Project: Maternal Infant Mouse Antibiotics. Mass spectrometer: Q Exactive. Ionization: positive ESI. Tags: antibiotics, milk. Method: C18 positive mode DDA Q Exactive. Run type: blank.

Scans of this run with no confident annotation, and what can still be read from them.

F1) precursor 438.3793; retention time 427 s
50.0225,3
57.0704,3
58.9512,3
65.0291,3
71.0860,6 [C5H11+]
81.0702,4
85.1015,4
89.0599,100
90.0632,4
90.9768,9
91.8922,6
102.0922,4
109.1014,4 [C8H13+]
133.0862,65
153.8777,4
177.1128,9
239.1495,73 [C10H23O6+]
240.1526,7
314.2815,4
376.8416,4
C23H52NO6+; most likely C23H48O6 as [M+NH4]+. No structure assigned. Class: Organooxygen compounds. Estimated probability 0.89.
Possible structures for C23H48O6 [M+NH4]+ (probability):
13% 2-[2-[2-[2-(2-tridecoxyethoxy)ethoxy]ethoxy]ethoxy]ethanol, CCCCCCCCCCCCCOCCOCCOCCOCCOCCO
8% CCCCCCCCCCCC(C)OCCOCCOCCOCCOCCO (in silico)
3% CCCCCCCC(CCCCC)OCCOCCOCCOCCOCCO
76% other

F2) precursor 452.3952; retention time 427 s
57.0705,5 [C4H9+]
71.0860,7 [C5H11+]
80.9481,8
89.0599,100
91.8896,6
91.8923,17
97.0651,6 [C6H9O+]
133.0863,69
134.0894,5
148.9937,7
239.1493,70 [C10H23O6+]
240.1530,9
331.4099,5
442.9521,7
Likely CCCCCCCCCCCCCCOCCOCCOCCOCCOCCO or a close isomer (C24H50O6, [M+NH4]+). Estimated probability 0.72.
Possible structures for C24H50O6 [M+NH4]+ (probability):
72% CCCCCCCCCCCCCCOCCOCCOCCOCCOCCO
28% other

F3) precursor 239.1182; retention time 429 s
59.0497,6 [C3H7O+]
69.0704,4 [C5H9+]
73.0287,3
89.0599,12
90.9769,19
97.0649,5 [C6H9O+]
100.1122,4
105.0338,5 [C7H5O+]
112.0871,4
118.0654,5 [C8H8N+]
123.0806,12 [C8H11O+]
133.0863,6
135.1170,11
146.0604,29 [C9H8NO+]
147.0682,22 [C9H9NO+•]
163.0757,5
195.1232,5
198.0917,11 [C13H12NO+]
211.1235,4 [C14H15N2+]
224.0949,6 [C14H12N2O+•]
225.1030,4 [C14H13N2O+]
239.1183,100 [precursor]
Best ion formula, uncertain: C15H15N2O+. This scan alone may not settle the call. Estimated probability 0.85.

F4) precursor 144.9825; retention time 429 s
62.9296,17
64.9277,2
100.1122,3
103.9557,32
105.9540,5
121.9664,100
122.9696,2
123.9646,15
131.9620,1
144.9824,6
Reads as inorganic or metal-containing ion. Estimated probability 0.80.

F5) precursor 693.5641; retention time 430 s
59.0497,100 [C3H7O+]
73.0288,16 [C3H5O2+]
87.0443,12 [C4H7O2+]
87.0807,14 [C5H11O+]
89.0599,87
91.8903,15
101.0599,9 [C5H9O2+]
103.0756,21 [C5H11O2+]
103.1250,7
115.0368,19 [C3H8NaO3+]
133.0863,33
134.0898,7
147.1018,13 [C7H15O3+]
202.8492,7
264.0694,7
350.0573,6
353.2674,11 [C19H38NaO4+]
440.0355,7
459.8778,8
568.8493,7
619.8032,6
630.8843,7
C40H78NaO7+; most likely C40H78O7 as [M+Na]+. No structure assigned. Class: Glycerolipids. Another ion of the same compound would help confirm this. Estimated probability 0.85.

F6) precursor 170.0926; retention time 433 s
56.0501,13 [C3H6N+]
59.0609,59 [C2H7N2+]
70.0655,11 [C4H8N+]
72.0449,8 [C3H6NO+]
72.0812,14 [C4H10N+]
83.0607,34 [C4H7N2+]
84.0446,9 [C4H6NO+]
84.0810,9 [C5H10N+]
85.0763,23 [C4H9N2+]
89.0712,14 [C3H9N2O+]
98.0477,12
98.0715,26 [C4H8N3+]
100.1123,100
110.0716,21 [C5H8N3+]
111.0919,43 [C6H11N2+]
113.1076,16
124.0873,72 [C6H10N3+]
125.0712,15 [C6H9N2O+]
126.1030,10 [C6H12N3+]
127.0980,8
139.0743,10 [C6H9N3O+•]
154.1342,13
C7H12N3O2+; most likely C7H11N3O2 as [M+H]+. No structure assigned. Estimated probability 0.78.
Possible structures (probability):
6% 1-Methyl-L-histidine, Cn1cnc(CC(N)C(=O)O)c1 as [M+H]+
6% 3-methylhistidine, C[n+]1c[nH]cc1CC(N)C(=O)O as [M+H]+
4% 2-(1H-imidazol-5-ylmethylamino)propanoic acid, CC(NCc1cnc[nH]1)C(=O)O as [M+H]+
84% other

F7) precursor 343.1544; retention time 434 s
50.0328,2
80.9482,7
82.9452,3
83.0856,3
86.9949,2
89.0600,3
95.0856,4
105.0338,76 [C7H5O+]
106.0372,4
107.9670,10
123.0806,3
133.0862,4
163.0757,100 [C10H11O2+]
164.0793,12
184.0539,2
186.0891,3
220.0036,3
221.0923,3
324.7328,3
327.2006,4
Tentatively Di(propylene glycol) dibenzoate, CC(COCC(C)OC(=O)c1ccccc1)OC(=O)c1ccccc1 (C20H22O5, [M+H]+). Estimated probability 0.59.
Possible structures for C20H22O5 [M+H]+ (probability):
59% Di(propylene glycol) dibenzoate, CC(COCC(C)OC(=O)c1ccccc1)OC(=O)c1ccccc1
11% 2-(2-benzoyloxypropoxy)propyl benzoate, CC(COC(=O)c1ccccc1)OCC(C)OC(=O)c1ccccc1
10% 3-(3-benzoyloxypropoxy)propyl benzoate, O=C(OCCCOCCCOC(=O)c1ccccc1)c1ccccc1
9% 2-(1-benzoyloxypropan-2-yloxy)propyl benzoate, CC(COC(=O)c1ccccc1)OC(C)COC(=O)c1ccccc1
11% other

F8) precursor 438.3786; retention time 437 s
57.0705,5 [C4H9+]
76.0380,6
89.0599,100
95.0854,5 [C7H11+]
133.0862,63
134.0896,8
169.0291,6
177.1120,9
192.7838,4
239.1496,52 [C10H23O6+]
282.1784,5
C23H52NO6+; most likely C23H48O6 as [M+NH4]+. No structure assigned. Class: Organooxygen compounds. Estimated probability 0.89.
Possible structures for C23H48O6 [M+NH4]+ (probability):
13% 2-[2-[2-[2-(2-tridecoxyethoxy)ethoxy]ethoxy]ethoxy]ethanol, CCCCCCCCCCCCCOCCOCCOCCOCCOCCO
8% CCCCCCCCCCCC(C)OCCOCCOCCOCCOCCO (in silico)
3% CCCCCCCC(CCCCC)OCCOCCOCCOCCOCCO
76% other

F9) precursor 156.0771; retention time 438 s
59.0610,2
69.0452,18 [C3H5N2+]
70.0655,4
72.0812,4
85.0762,2
87.0555,6 [C3H7N2O+]
97.0762,4 [C5H9N2+]
98.0476,11
98.0714,3
98.0965,2
109.0763,2
110.0715,100 [C5H8N3+]
111.0749,6
111.0919,2
112.0870,4
113.0712,1
113.1075,2
114.0665,2
114.1028,9
138.0664,3
138.1030,3
139.0743,8
Tentatively histidine, NC(Cc1c[nH]cn1)C(=O)O (C6H9N3O2, [M+H]+). Estimated probability 0.62.
Possible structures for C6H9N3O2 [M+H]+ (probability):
62% histidine, NC(Cc1c[nH]cn1)C(=O)O
38% other

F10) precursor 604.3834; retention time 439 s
59.0497,5 [C3H7O+]
87.0442,42 [C4H7O2+]
91.8925,6
95.0856,4 [C7H11+]
97.0651,4 [C6H9O+]
109.1014,5 [C8H13+]
121.0649,18 [C8H9O+]
163.0754,7 [C10H11O2+]
177.1277,100 [C12H17O+ (piece *Cc1cc(C)c(O)c(C(C)(C)C)c1)]
178.1307,9
184.1368,4
184.9492,4
207.1019,48 [C12H15O3+]
208.1056,7
219.1387,7 [C14H19O2+ (piece *C(=O)CCc1cc(C)c(O)c(C(C)(C)C)c1)]
224.2246,3
254.1755,4
263.1646,56 [C16H23O3+ (piece *CCOC(=O)CCc1cc(C)c(O)c(C(C)(C)C)c1)]
264.1680,6
264.2694,4 [C18H34N+]
284.1877,4
460.9944,5
[M+NH4]+ of C34H50O8, probably Cc1cc(CCC(=O)OCCOCCOCCOC(=O)CCc2cc(C)c(O)c(C(C)(C)C)c2)cc(C(C)(C)C)c1O. Class: Benzene and substituted derivatives. Estimated probability 0.84.
Possible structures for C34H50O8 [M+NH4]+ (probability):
84% Cc1cc(CCC(=O)OCCOCCOCCOC(=O)CCc2cc(C)c(O)c(C(C)(C)C)c2)cc(C(C)(C)C)c1O
16% other

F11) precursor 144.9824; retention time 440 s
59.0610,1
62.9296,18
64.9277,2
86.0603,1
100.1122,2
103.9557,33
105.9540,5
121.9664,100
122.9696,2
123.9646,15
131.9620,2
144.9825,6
Reads as inorganic or metal-containing ion. Estimated probability 0.80.

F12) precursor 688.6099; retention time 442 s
57.0341,5 [C3H5O+]
57.0705,17 [C4H9+]
59.0497,14 [C3H7O+]
67.0547,5 [C5H7+]
69.0703,9 [C5H9+]
71.0860,18 [C5H11+]
75.0446,4
81.0703,17 [C6H9+]
83.0858,12 [C6H11+]
85.1014,13 [C6H13+]
89.0599,8
91.8918,4
95.0857,25 [C7H11+]
97.1014,11 [C7H13+]
103.0756,6 [C5H11O2+]
109.1013,11 [C8H13+]
111.1169,6 [C8H15+]
123.1170,8 [C9H15+]
239.2373,10 [C16H31O+]
264.2690,6 [C18H34N+]
313.2741,100 [C19H37O3+]
314.2773,17
C40H82NO7+; most likely C40H78O7 as [M+NH4]+. No structure assigned. Class: Glycerolipids. Estimated probability 0.90.
Possible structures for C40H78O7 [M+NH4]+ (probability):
6% CCCCCCCCCCCCCCCCCC(=O)OCC(O)COCC(O)COC(=O)CCCCCCCCCCCCCCC (in silico)
4% CCCCCCCCCCCCCCCCCC(=O)OCC(COC(=O)CCCCCCCCCCCCCCC)OCC(O)CO
4% CCCCCCCCCCCCCCCCCC(=O)OCC(CO)OC(CO)COC(=O)CCCCCCCCCCCCCCC
86% other

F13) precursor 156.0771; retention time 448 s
56.0500,2
59.0610,2
69.0452,28 [C3H5N2+]
70.0656,3
72.0812,4
85.0763,2
87.0555,5 [C3H7N2O+]
97.0762,4 [C5H9N2+]
98.0477,19
98.0714,2
98.0966,2
109.0763,2
110.0715,100 [C5H8N3+ histidine immonium]
111.0748,6
111.0919,3
112.0871,4
113.1074,2
114.0664,2
114.1028,8
138.0665,4 [C6H8N3O+]
138.1029,3
139.0743,15 [C6H9N3O+•]
[M+H]+ of C6H9N3O2, probably histidine, NC(Cc1c[nH]cn1)C(=O)O. Estimated probability 0.78.
Possible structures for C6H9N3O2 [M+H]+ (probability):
78% histidine, NC(Cc1c[nH]cn1)C(=O)O
22% other

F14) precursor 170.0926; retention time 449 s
56.0501,15 [C3H6N+]
58.0657,11 [C3H8N+]
59.0609,71 [C2H7N2+]
74.0479,13
83.0607,51 [C4H7N2+]
84.0447,11 [C4H6NO+]
84.0559,11 [C3H6N3+]
85.0763,65 [C4H9N2+]
89.0712,13 [C3H9N2O+]
97.0635,15
98.0477,53
98.0715,39 [C4H8N3+]
100.1123,70
110.0715,23 [C5H8N3+]
111.0919,54 [C6H11N2+]
113.1075,12
124.0872,100 [C6H10N3+]
125.0712,11 [C6H9N2O+]
126.1027,15 [C6H12N3+]
127.0980,12
139.0743,31 [C6H9N3O+•]
154.1342,12
C7H12N3O2+; most likely C7H11N3O2 as [M+H]+. No structure assigned. Estimated probability 0.78.

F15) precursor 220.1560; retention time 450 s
55.0422,14
91.8914,24
95.0606,19 [C5H7N2+]
97.0763,17 [C5H9N2+]
98.0717,12 [C4H8N3+]
109.0762,13 [C6H9N2+]
110.0715,33 [C5H8N3+]
111.0919,22 [C6H11N2+]
112.0872,40 [C5H10N3+]
124.0876,14 [C6H10N3+]
136.0873,32 [C7H10N3+]
137.0825,86 [C6H9N4+]
137.0950,23 [C7H11N3+•]
138.1029,35 [C7H12N3+]
151.0981,15 [C7H11N4+]
161.0826,38 [C8H9N4+]
177.1140,26
178.1091,74 [C8H12N5+]
179.0931,100
179.1297,15 [C9H15N4+]
202.1086,14
220.1562,19 [precursor]
Best ion formula, uncertain: C11H18N5+. Estimated probability 0.52.

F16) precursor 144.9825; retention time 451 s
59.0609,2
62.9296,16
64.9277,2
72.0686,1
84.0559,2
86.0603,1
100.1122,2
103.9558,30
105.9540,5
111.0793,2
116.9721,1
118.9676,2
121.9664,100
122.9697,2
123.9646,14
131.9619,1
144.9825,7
Reads as inorganic or metal-containing ion. Estimated probability 0.80.

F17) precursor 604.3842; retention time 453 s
87.0443,41 [C4H7O2+]
121.0649,14 [C8H9O+]
163.0756,11 [C10H11O2+]
165.9915,5
177.1277,100 [C12H17O+ (piece *Cc1cc(C)c(O)c(C(C)(C)C)c1)]
178.1313,9
207.1019,49 [C12H15O3+]
219.1384,10 [C14H19O2+ (piece *C(=O)CCc1cc(C)c(O)c(C(C)(C)C)c1)]
249.8076,5
258.0222,5
263.1645,59 [C16H23O3+ (piece *CCOC(=O)CCc1cc(C)c(O)c(C(C)(C)C)c1)]
264.1677,12
276.6991,6
515.1130,6
[M+NH4]+ of C34H50O8, probably Cc1cc(CCC(=O)OCCOCCOCCOC(=O)CCc2cc(C)c(O)c(C(C)(C)C)c2)cc(C(C)(C)C)c1O. Class: Benzene and substituted derivatives. Estimated probability 0.85.
Possible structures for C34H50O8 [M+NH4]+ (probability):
85% Cc1cc(CCC(=O)OCCOCCOCCOC(=O)CCc2cc(C)c(O)c(C(C)(C)C)c2)cc(C(C)(C)C)c1O
15% other

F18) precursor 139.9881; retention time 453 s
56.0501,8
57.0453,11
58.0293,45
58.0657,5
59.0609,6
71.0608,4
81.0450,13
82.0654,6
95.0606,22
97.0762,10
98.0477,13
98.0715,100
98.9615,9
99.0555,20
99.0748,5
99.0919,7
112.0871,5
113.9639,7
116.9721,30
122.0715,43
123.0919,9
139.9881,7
No confident formula. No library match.

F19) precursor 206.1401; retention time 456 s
59.0609,28 [C2H7N2+]
95.0605,33 [C5H7N2+]
97.0762,47 [C5H9N2+]
109.0763,37 [C6H9N2+]
110.0713,32 [C5H8N3+]
112.0871,40 [C5H10N3+]
115.9642,84
122.0715,40 [C6H8N3+]
123.0919,41 [C7H11N2+]
124.0871,67 [C6H10N3+]
136.0871,33 [C7H10N3+]
137.0826,51 [C6H9N4+]
138.1027,31 [C7H12N3+]
148.0872,48 [C8H10N3+]
150.1029,26 [C8H12N3+]
163.0981,44 [C8H11N4+]
164.0935,53 [C7H10N5+]
164.1186,31 [C9H14N3+]
165.1138,82 [C8H13N4+]
179.0928,26
189.1142,45 [C10H13N4+]
206.1403,100 [precursor]
Best ion formula, uncertain: C10H16N5+. Estimated probability 0.68.

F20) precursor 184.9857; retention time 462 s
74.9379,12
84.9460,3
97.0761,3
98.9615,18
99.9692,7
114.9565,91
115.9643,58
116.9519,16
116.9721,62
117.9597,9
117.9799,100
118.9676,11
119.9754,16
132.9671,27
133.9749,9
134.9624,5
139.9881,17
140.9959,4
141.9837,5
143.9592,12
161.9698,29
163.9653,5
Reads as inorganic or metal-containing ion. Estimated probability 0.80.

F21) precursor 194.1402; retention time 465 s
59.0610,23 [C2H7N2+]
71.0608,20 [C3H7N2+]
83.0607,19 [C4H7N2+]
85.0762,18 [C4H9N2+]
97.0761,18 [C5H9N2+]
110.0715,33 [C5H8N3+]
111.0919,33 [C6H11N2+]
112.0871,31 [C5H10N3+]
113.0823,72 [C4H9N4+]
121.0636,27 [C6H7N3+•]
135.1171,65
136.0872,50 [C7H10N3+]
137.0825,47 [C6H9N4+]
149.0824,30 [C7H9N4+]
153.1137,26 [C7H13N4+]
154.1090,100 [C6H12N5+]
155.0930,38
161.0826,20
177.1138,26
178.1090,67 [C8H12N5+]
179.0929,39
194.1404,31 [precursor]
Best ion formula, uncertain: C9H16N5+. Estimated probability 0.57.

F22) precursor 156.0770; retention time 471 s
59.0609,2
69.0452,21 [C3H5N2+]
70.0656,2
72.0812,2
81.0450,2
83.0606,1
85.0762,2
87.0555,4 [C3H7N2O+]
97.0762,5 [C5H9N2+]
98.0476,24
99.0509,1
109.0762,3
110.0714,100 [C5H8N3+ histidine immonium]
111.0748,6
111.0918,3
112.0871,3
114.0663,2
114.1028,5
138.0664,5 [C6H8N3O+]
138.1028,3
139.0743,16 [C6H9N3O+•]
140.0775,1
[M+H]+ of C6H9N3O2, probably histidine, NC(Cc1c[nH]cn1)C(=O)O. Estimated probability 0.78.
Possible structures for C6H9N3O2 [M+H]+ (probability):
78% histidine, NC(Cc1c[nH]cn1)C(=O)O
22% other
